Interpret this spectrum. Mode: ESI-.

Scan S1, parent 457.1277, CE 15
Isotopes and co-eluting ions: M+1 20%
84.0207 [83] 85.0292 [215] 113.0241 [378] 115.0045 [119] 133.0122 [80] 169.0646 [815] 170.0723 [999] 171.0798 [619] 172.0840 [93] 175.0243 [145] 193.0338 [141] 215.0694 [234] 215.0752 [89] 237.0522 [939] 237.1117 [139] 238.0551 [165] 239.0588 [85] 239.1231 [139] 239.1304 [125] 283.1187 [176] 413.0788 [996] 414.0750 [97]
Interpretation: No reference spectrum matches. Formula: undetermined. Eluted at 4.0 min.

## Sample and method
Instrument: Waters SYNAPT G2-S
